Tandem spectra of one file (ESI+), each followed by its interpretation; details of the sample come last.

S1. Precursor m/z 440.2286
405.191 (100) (C22H29O7+ loss of H2O + NH3); 387.180 (82) (C22H27O6+ loss of 2 H2O + NH3); 405.153 (72); 359.186 (61) (C21H27O5+ loss of CH7NO3); 341.175 (55) (C21H25O4+ loss of CH9NO4); 359.148 (47) (C20H23O6+ loss of C2H11NO2); 99.044 (46) (C5H7O2+); 369.169 (45) (C22H25O5+ loss of H9NO3); 423.204 (44); 377.159 (43) (C20H25O7+ loss of C2H9NO); 423.163 (41); 345.170 (32) (C20H25O5+ loss of C2H9NO3); 323.164 (30) (C21H23O3+ loss of CH11NO5); 387.142 (29); 313.180 (29) (C20H25O3+ loss of C2H9NO5); 313.143 (28) (C19H21O4+ loss of C3H13NO4); 341.138 (26) (C20H21O5+ loss of C2H13NO3); 327.159 (25) (C20H23O4+ loss of C2H11NO4); 377.197 (25) (C21H29O6+ loss of CH5NO2); 119.086 (25) (C9H11+); 107.086 (25) (C8H11+); 299.164 (24) (C19H23O3+ loss of C3H11NO5)
Annotation?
Ion C22H34NO8+, likely [M+NH4]+ of C22H30O8; structure open. Observed at 388 s.

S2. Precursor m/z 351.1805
351.180 (100) (C19H27O6+ precursor); 333.170 (91) (C19H25O5+ loss of H2O); 315.196 (77); 315.159 (69) (C19H23O4+ loss of 2 H2O); 119.086 (52) (C9H11+); 287.164 (52) (C18H23O3+ loss of CH2O2 + H2O); 107.086 (48) (C8H11+); 133.101 (44) (C10H13+); 109.065 (43) (C7H9O+); 145.101 (43) (C11H13+); 157.101 (42) (C12H13+ loss of C7H14O6); 171.117 (42) (C13H15+ loss of C6H12O6); 135.081 (42) (C9H11O+); 213.127 (41) (C15H17O+ loss of C4H10O5); 121.101 (40) (C9H13+); 161.096 (40) (C11H13O+ loss of C8H14O5); 109.101 (40) (C8H13+); 185.133 (39) (C14H17+ loss of C5H10O6); 163.112 (38) (C11H15O+ loss of C8H12O5); 149.096 (37) (C10H13O+); 159.117 (37) (C12H15+ loss of C7H12O6); 269.154 (36) (C18H21O2+ loss of CH6O4)
What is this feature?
Ion C19H27O6+, likely [M+H]+ of C19H26O6; structure open. Observed at 383 s.

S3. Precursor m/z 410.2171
133.065 (100) (C9H9O+); 123.080 (69) (C8H11O+); 95.086 (66) (C7H11+); 375.143 (64); 375.181 (56) (C21H27O6+ loss of H2O + NH3); 393.154 (54); 161.096 (53) (C11H13O+); 357.170 (38) (C21H25O5+ loss of 2 H2O + NH3); 214.144 (38) (C11H20NO3+ loss of C10H12O4); 329.175 (37) (C20H25O4+ loss of CH7NO3); 107.086 (34) (C8H11+); 347.149 (34) (C19H23O6+ loss of C2H9NO); 329.138 (31) (C19H21O5+ loss of C2H11NO2); 151.075 (31) (C9H11O2+); 393.193 (28); 179.107 (25) (C11H15O2+); 357.132 (25); 179.070 (23) (C10H11O3+); 301.144 (23) (C18H21O4+ loss of C3H11NO3); 311.164 (22) (C20H23O3+ loss of CH9NO4); 135.080 (21) (C9H11O+); 133.101 (21) (C10H13+)
What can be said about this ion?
Best ion formula, uncertain: C21H32NO7+. Observed at 376 s.

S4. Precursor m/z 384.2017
117.091 (100) (C6H13O2+); 175.133 (38) (C9H19O3+); 367.269 (26); 233.175 (12) (C12H25O4+ loss of C7H5NO3); 349.165 (11) (C19H25O6+ loss of H2O + NH3); 115.075 (9) (C6H11O2+); 331.154 (8) (C19H23O5+ loss of 2 H2O + NH3); 303.159 (7) (C18H23O4+ loss of CH7NO3); 367.176 (6) (C19H27O7+ loss of NH3); 251.185 (5); 321.170 (5) (C18H25O5+ loss of CH5NO2); 285.149 (5) (C18H21O3+ loss of CH9NO4); 99.080 (4); 101.096 (3); 193.143 (3); 257.154 (3); 145.101 (3); 331.191 (3); 349.127 (3); 367.137 (3); 307.154 (3); 289.143 (3)
Identity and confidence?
Ion C19H30NO7+, likely [M+NH4]+ of C19H26O7; structure open. Observed at 385 s.

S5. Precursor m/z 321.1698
321.168 (100) (C18H25O5+ precursor); 303.158 (60); 285.147 (42); 257.154 (38) (C17H21O2+ loss of CH2O2 + H2O); 243.138 (34) (C16H19O2+ loss of C2H6O3); 123.080 (31) (C8H11O+ loss of C10H14O4); 261.147 (30); 275.163 (25); 137.096 (23) (C9H13O+ loss of C9H12O4); 133.101 (23) (C10H13+ loss of C8H12O5); 119.086 (23) (C9H11+); 107.086 (21) (C8H11+); 201.127 (21) (C14H17O+ loss of C4H8O4); 173.133 (20) (C13H17+ loss of C5H8O5); 173.096 (19) (C12H13O+ loss of C6H12O4); 105.070 (19) (C8H9+); 175.112 (19) (C12H15O+ loss of C6H10O4); 159.117 (19) (C12H15+ loss of C6H10O5); 95.086 (18) (C7H11+); 157.102 (18) (C12H13+ loss of C6H12O5); 121.101 (18) (C9H13+); 161.096 (18) (C11H13O+ loss of C7H12O4)
Best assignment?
Ion C18H25O5+, likely [M+H]+ of C18H24O5; structure open. Observed at 417 s.

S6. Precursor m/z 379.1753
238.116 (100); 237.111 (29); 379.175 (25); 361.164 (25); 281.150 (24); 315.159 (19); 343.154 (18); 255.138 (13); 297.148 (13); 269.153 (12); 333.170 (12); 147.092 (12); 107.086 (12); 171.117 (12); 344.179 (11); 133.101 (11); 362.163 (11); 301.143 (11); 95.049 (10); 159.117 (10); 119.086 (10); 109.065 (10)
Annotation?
Ion C20H27O7+, likely [M+H]+ of C20H26O7; structure open. Observed at 374 s.

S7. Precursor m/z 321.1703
321.172 (100) (C18H25O5+ precursor); 303.161 (64); 153.037 (54); 206.121 (46); 235.115 (37); 229.097 (34); 285.149 (29) (C18H21O3+ loss of 2 H2O); 257.154 (28) (C17H21O2+ loss of CH2O2 + H2O); 289.118 (28); 247.107 (26); 159.117 (23) (C12H15+ loss of C6H10O5); 143.016 (22); 93.070 (21) (C7H9+); 275.165 (20) (C17H23O3+ loss of CH2O2); 81.070 (20) (C6H9+); 243.138 (20) (C16H19O2+ loss of C2H6O3); 289.147 (18); 119.086 (18) (C9H11+); 107.086 (18) (C8H11+); 160.115 (18); 95.086 (17) (C7H11+); 145.101 (16) (C11H13+ loss of C7H12O5)
Which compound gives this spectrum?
Composition C18H25O5+; not identified further. A better scan would help confirm this. Observed at 368 s.

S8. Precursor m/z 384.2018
117.091 (100) (C6H13O2+); 175.133 (39) (C9H19O3+); 367.269 (28); 349.165 (24) (C19H25O6+ loss of H2O + NH3); 331.154 (14) (C19H23O5+ loss of 2 H2O + NH3); 303.159 (14) (C18H23O4+ loss of CH7NO3); 367.175 (13) (C19H27O7+ loss of NH3); 233.175 (10) (C12H25O4+ loss of C7H5NO3); 285.149 (9) (C18H21O3+ loss of CH9NO4); 321.170 (9) (C18H25O5+ loss of CH5NO2); 117.055 (7) (C5H9O3+); 115.075 (7) (C6H11O2+); 251.185 (7); 349.127 (6); 367.137 (6); 257.154 (6) (C17H21O2+ loss of C2H9NO5); 331.191 (6); 321.133 (5) (C17H21O6+ loss of C2H9NO); 289.144 (5) (C17H21O4+ loss of C2H9NO3); 307.154 (5) (C17H23O5+ loss of C2H7NO2); 243.138 (5) (C16H19O2+ loss of C3H11NO5); 313.143 (4) (C19H21O4+ loss of H9NO3)
Identity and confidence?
Ion C19H30NO7+, likely [M+NH4]+ of C19H26O7; structure open. Observed at 379 s.

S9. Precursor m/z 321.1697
321.171 (100) (C18H25O5+ precursor); 303.160 (54); 257.154 (38) (C17H21O2+ loss of CH2O2 + H2O); 161.096 (38) (C11H13O+ loss of C7H12O4); 285.149 (28) (C18H21O3+ loss of 2 H2O); 143.086 (26) (C11H11+ loss of C7H14O5); 275.165 (26) (C17H23O3+ loss of CH2O2); 145.101 (26) (C11H13+ loss of C7H12O5); 107.086 (25) (C8H11+); 243.138 (23) (C16H19O2+ loss of C2H6O3); 133.101 (23) (C10H13+ loss of C8H12O5); 119.086 (22) (C9H11+); 171.117 (22) (C13H15+ loss of C5H10O5); 151.076 (21) (C9H11O2+ loss of C9H14O3); 261.148 (21) (C16H21O3+ loss of C2H4O2); 159.117 (20) (C12H15+ loss of C6H10O5); 187.112 (20) (C13H15O+ loss of C5H10O4); 157.101 (20) (C12H13+ loss of C6H12O5); 189.127 (20) (C13H17O+ loss of C5H8O4); 279.159 (19) (C16H23O4+ loss of C2H2O); 173.133 (19) (C13H17+ loss of C5H8O5); 215.143 (19) (C15H19O+ loss of C3H6O4)
What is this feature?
Ion C18H25O5+, likely [M+H]+ of C18H24O5; structure open. Observed at 405 s.

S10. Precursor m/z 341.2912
341.291 (100) (C18H37N4O2+ precursor); 154.159 (26) (C10H20N+ loss of C8H17N3O2); 254.211 (23) (C15H28NO2+ loss of C3H9N3); 197.165 (17) (C11H21N2O+ loss of C7H16N2O); 83.049 (17) (C5H7O+); 279.207 (15); 214.191 (9) (C11H24N3O+ loss of C7H13NO); 172.170 (7) (C10H22NO+ loss of C8H15N3O); 196.181 (4) (C11H22N3+ loss of C7H15NO2); 225.196 (3) (C13H25N2O+ loss of C5H12N2O); 95.086 (3) (C7H11+); 100.076 (3) (C5H10NO+); 81.070 (3) (C6H9+); 253.227 (3) (C15H29N2O+ loss of C3H8N2O); 236.201 (2) (C15H26NO+ loss of C3H11N3O); 155.143 (2) (C10H19O+ loss of C8H18N4O); 324.151 (2); 296.233 (2) (C16H30N3O2+ loss of C2H7N); 88.087 (2) (C3H10N3+); 306.141 (2); 305.175 (2); 271.239 (2) (C15H31N2O2+ loss of C3H6N2)
Annotation?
Ion C18H37N4O2+, likely [M+H]+ of C18H36N4O2; structure open. Observed at 372 s.

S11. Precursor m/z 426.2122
408.234 (100); 391.175 (75) (C21H27O7+ loss of H2O + NH3); 99.044 (71) (C5H7O2+); 96.081 (71); 373.165 (49) (C21H25O6+ loss of 2 H2O + NH3); 345.170 (45) (C20H25O5+ loss of CH7NO3); 327.159 (36) (C20H23O4+ loss of CH9NO4); 409.187 (30) (C21H29O8+ loss of NH3); 363.181 (27) (C20H27O6+ loss of CH5NO2); 391.137 (27); 299.164 (23) (C19H23O3+ loss of C2H9NO5); 355.154 (22) (C21H23O5+ loss of H9NO3); 363.143 (21) (C19H23O7+ loss of C2H9NO); 409.147 (19); 285.149 (17) (C18H21O3+ loss of C3H11NO5); 345.132 (17); 97.065 (16) (C6H9O+); 81.070 (16) (C6H9+); 119.085 (16) (C9H11+); 331.154 (16) (C19H23O5+ loss of C2H9NO3); 109.065 (15) (C7H9O+); 317.175 (15) (C19H25O4+ loss of C2H7NO4)
Best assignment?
Composition C21H32NO8+; not identified further. Observed at 370 s.

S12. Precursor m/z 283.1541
265.180 (100); 265.144 (63) (C15H21O4+ loss of H2O); 151.076 (53) (C9H11O2+ loss of C6H12O3); 107.086 (51) (C8H11+ loss of C7H12O5); 221.154 (45) (C14H21O2+ loss of CH2O3); 251.165 (44); 219.139 (42) (C14H19O2+ loss of CH2O2 + H2O); 95.086 (41) (C7H11+ loss of C8H12O5); 205.123 (40) (C13H17O2+ loss of C2H6O3); 247.133 (40) (C15H19O3+ loss of 2 H2O); 145.101 (40) (C11H13+ loss of C4H10O5); 247.170 (39); 149.096 (38) (C10H13O+ loss of C5H10O4); 121.101 (37) (C9H13+ loss of C6H10O5); 119.086 (36) (C9H11+ loss of C6H12O5); 159.117 (36) (C12H15+ loss of C3H8O5); 219.174 (35); 237.147 (35); 93.070 (32) (C7H9+ loss of C8H14O5); 223.132 (30); 163.112 (30) (C11H15O+ loss of C4H8O4); 109.101 (28) (C8H13+ loss of C7H10O5)
Best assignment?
Ion C15H23O5+, likely [M+H]+ of C15H22O5; structure open. Observed at 420 s.
Structure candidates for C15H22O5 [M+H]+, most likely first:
artemisinin, CC1CCC2C(C)C(=O)OC3OC4(C)CCC1C32OO4: 0.15
CC1CCC2C(C)C(=O)OC23C2OOC(C)(CCC13)O2: 0.05
CC1CCC2CC(=O)OC3(C)OC4(C)CCC1C23OO4: 0.05
CC1CCC2C(C)(C=O)OC3OC4(C)CCC1C32OO4: 0.04
CC1C2(O)CC34CC(=O)OC3(CC(O)C4C)C1(C)CO2: 0.03
none of these: 0.68

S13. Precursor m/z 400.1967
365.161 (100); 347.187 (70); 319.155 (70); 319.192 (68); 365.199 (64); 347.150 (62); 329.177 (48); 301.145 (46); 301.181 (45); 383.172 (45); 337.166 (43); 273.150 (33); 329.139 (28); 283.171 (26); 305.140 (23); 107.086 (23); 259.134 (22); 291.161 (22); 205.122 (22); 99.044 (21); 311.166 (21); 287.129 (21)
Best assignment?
Ion C19H30NO8+, likely [M+NH4]+ of C19H26O8; structure open. Observed at 367 s.

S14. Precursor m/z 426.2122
408.231 (100); 391.175 (49) (C21H27O7+ loss of H2O + NH3); 373.165 (33) (C21H25O6+ loss of 2 H2O + NH3); 345.170 (31) (C20H25O5+ loss of CH7NO3); 409.189 (26); 327.159 (22) (C20H23O4+ loss of CH9NO4); 363.181 (20) (C20H27O6+ loss of CH5NO2); 299.164 (15) (C19H23O3+ loss of C2H9NO5); 331.154 (13) (C19H23O5+ loss of C2H9NO3); 355.154 (13) (C21H23O5+ loss of H9NO3); 373.203 (12); 285.149 (12) (C18H21O3+ loss of C3H11NO5); 317.175 (11) (C19H25O4+ loss of C2H7NO4); 363.143 (10) (C19H23O7+ loss of C2H9NO); 355.191 (10); 133.101 (10) (C10H13+); 313.144 (9) (C19H21O4+ loss of C2H11NO4); 327.196 (9); 391.136 (9); 257.154 (9) (C17H21O2+ loss of C4H11NO6); 159.117 (9) (C12H15+); 119.086 (8) (C9H11+)
Annotation?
Ion C21H32NO8+, likely [M+NH4]+ of C21H28O8; structure open. Observed at 396 s.

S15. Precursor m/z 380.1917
87.044 (100) (C4H7O2+); 155.070 (69) (C8H11O3+); 173.081 (39) (C8H13O4+); 191.091 (26) (C8H15O5+ loss of C8H15NO4); 259.118 (24) (C12H19O6+ loss of C4H11NO3); 105.055 (21) (C4H9O3+); 345.170 (13); 363.181 (11); 277.128 (10) (C12H21O7+ loss of C4H9NO2); 363.144 (9); 345.134 (9); 327.160 (6); 299.165 (6); 317.175 (5); 317.138 (5); 241.106 (4); 299.128 (4); 327.123 (4); 281.153 (3); 362.159 (2); 285.149 (2); 271.169 (2)
What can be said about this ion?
Tentatively CC(O)CC(=O)OC(C)CC(=O)OC(C)CC(=O)OC(C)CC(=O)O (C16H26O9, [M+NH4]+). Observed at 375 s.
Structure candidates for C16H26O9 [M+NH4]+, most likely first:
CC(O)CC(=O)OC(C)CC(=O)OC(C)CC(=O)OC(C)CC(=O)O: 0.70
none of these: 0.30

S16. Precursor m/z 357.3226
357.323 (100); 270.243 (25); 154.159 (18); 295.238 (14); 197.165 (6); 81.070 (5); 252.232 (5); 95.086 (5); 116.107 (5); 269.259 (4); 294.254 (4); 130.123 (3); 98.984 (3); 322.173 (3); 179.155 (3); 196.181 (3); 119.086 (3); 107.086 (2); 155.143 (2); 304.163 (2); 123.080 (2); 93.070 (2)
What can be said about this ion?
Formula candidates: C19H41N4O2+ 0.24. Fragments with one fitting formula: 155.143 C10H19O+, 154.159 C10H20N+, 130.123 C7H16NO+, 123.080 C8H11O+, 119.086 C9H11+, 116.107 C6H14NO+, 107.086 C8H11+, 95.086 C7H11+, 93.070 C7H9+, 81.070 C6H9+. Observed at 397 s.

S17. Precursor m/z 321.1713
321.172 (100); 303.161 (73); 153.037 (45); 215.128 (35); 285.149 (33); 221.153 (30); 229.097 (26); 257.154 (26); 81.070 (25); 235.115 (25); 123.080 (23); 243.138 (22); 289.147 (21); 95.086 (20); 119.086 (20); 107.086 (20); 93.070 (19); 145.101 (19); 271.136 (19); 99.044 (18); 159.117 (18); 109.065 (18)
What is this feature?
Losses from the precursor: H2O to 303.161. Fragments with one fitting formula: 159.117 C12H15+, 145.101 C11H13+, 123.080 C8H11O+, 119.086 C9H11+, 109.065 C7H9O+, 107.086 C8H11+, 99.044 C5H7O2+, 95.086 C7H11+, 93.070 C7H9+, 81.070 C6H9+. Observed at 365 s.

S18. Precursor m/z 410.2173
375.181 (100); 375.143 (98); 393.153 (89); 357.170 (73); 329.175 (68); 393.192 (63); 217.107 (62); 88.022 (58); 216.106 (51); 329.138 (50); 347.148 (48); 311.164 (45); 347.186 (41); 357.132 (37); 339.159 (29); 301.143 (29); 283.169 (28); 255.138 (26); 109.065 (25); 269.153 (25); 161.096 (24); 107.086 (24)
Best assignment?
Losses from the precursor: H2O + NH3 to 375.181. Fragments with one fitting formula: 109.065 C7H9O+, 107.086 C8H11+. Observed at 387 s.

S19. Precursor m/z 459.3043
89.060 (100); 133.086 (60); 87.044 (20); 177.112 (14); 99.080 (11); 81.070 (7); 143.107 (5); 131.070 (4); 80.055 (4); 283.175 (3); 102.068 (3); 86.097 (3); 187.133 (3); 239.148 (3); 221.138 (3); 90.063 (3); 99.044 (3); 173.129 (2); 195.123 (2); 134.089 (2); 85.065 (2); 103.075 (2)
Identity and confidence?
Fragments with one fitting formula: 133.086 C6H13O3+, 99.080 C6H11O+, 89.060 C4H9O2+, 87.044 C4H7O2+, 81.070 C6H9+. Commonly read as 133.086 (polyethylene glycol unit), 89.060 (polyethylene glycol unit), though other structures fit. Observed at 368 s.

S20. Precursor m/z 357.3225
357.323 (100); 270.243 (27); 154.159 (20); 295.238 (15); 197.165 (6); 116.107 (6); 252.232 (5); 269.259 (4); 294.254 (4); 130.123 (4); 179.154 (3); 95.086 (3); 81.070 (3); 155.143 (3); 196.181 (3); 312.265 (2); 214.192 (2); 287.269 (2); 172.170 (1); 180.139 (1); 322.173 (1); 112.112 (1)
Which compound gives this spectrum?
Formula candidates: C19H41N4O2+ 0.31. Fragments with one fitting formula: 155.143 C10H19O+, 154.159 C10H20N+, 130.123 C7H16NO+, 116.107 C6H14NO+, 95.086 C7H11+, 81.070 C6H9+. Observed at 403 s.

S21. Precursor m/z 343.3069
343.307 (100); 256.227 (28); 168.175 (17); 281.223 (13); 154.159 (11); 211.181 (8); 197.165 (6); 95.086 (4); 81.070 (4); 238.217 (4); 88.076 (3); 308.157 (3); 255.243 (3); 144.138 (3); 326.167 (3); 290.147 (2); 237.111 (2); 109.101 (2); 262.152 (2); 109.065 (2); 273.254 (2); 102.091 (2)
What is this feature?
Formula candidates: C18H39N4O2+ 0.18. Fragments with one fitting formula: 168.175 C11H22N+, 154.159 C10H20N+, 144.138 C8H18NO+, 109.101 C8H13+, 109.065 C7H9O+, 102.091 C5H12NO+, 95.086 C7H11+, 88.076 C4H10NO+, 81.070 C6H9+. Observed at 376 s.

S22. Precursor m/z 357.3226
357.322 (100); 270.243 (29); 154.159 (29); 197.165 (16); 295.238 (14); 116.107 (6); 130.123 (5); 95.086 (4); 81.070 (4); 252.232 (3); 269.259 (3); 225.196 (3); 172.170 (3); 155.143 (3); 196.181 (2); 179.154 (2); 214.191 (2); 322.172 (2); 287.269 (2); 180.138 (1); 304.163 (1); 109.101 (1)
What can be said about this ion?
Formula candidates: C19H41N4O2+ 0.32. Fragments with one fitting formula: 172.170 C10H22NO+, 155.143 C10H19O+, 154.159 C10H20N+, 130.123 C7H16NO+, 116.107 C6H14NO+, 95.086 C7H11+, 81.070 C6H9+. Observed at 409 s.

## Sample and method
Source given for the study: environmental samples
MS platform: Q Exactive
Study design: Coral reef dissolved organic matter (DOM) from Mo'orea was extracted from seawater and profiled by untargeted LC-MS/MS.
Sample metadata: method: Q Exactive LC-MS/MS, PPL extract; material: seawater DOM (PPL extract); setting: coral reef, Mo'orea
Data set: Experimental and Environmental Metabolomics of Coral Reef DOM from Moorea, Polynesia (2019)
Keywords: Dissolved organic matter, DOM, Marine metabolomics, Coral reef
